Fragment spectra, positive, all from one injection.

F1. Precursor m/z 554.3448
mz 88.039 intens 6 <C3H6NO2+>
mz 98.985 intens 5 <H4O4P+>
mz 104.107 intens 14 <C5H14NO+>
mz 124.999 intens 5
mz 155.011 intens 20 <C3H8O5P+>
mz 173.021 intens 14 <C3H10O6P+>
mz 184.074 intens 70 <C5H15NO4P+>
mz 185.077 intens 5
mz 369.337 intens 100 <C23H45O3+>
mz 370.341 intens 29
mz 371.344 intens 6
mz 382.331 intens 13 <C23H44NO3+>
mz 534.392 intens 4
mz 552.403 intens 23
Call: A weak lead: LPS 20:0, C26H52NO9P, [M+H]+. (p = 0.51). It comes off at 7.7 min.

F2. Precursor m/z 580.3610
mz 86.097 intens 5 <C5H12N+>
mz 104.108 intens 33 <C5H14NO+>
mz 106.050 intens 4 <C3H8NO3+>
mz 125.000 intens 5 <C2H6O4P+>
mz 155.011 intens 12 <C3H8O5P+>
mz 173.021 intens 11 <C3H10O6P+>
mz 184.074 intens 100 <C5H15NO4P+>
mz 185.077 intens 5
mz 258.112 intens 5
mz 395.353 intens 74 <C25H47O3+>
mz 396.357 intens 17
mz 408.345 intens 15
mz 560.406 intens 6
mz 578.418 intens 34
Call: A weak lead: LPS 22:1, C28H54NO9P, [M+H]+. (p = 0.52). It comes off at 7.8 min.

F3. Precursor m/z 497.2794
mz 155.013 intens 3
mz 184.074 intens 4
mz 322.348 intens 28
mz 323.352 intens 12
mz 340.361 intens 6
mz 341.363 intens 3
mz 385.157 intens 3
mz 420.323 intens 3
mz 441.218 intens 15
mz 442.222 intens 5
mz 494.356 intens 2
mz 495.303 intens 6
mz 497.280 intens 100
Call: Tentative composition C24H41N4O5S+. A better scan would help confirm this. It comes off at 7.8 min.

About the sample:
Organism or sample type: Mus musculus
Instrument: impact
Preparation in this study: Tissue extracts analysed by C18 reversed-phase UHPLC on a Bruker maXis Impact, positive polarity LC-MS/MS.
Method: C18 RP-UHPLC positive maXis Impact
Material: vagina
Treatment: Candida colonization
Tags: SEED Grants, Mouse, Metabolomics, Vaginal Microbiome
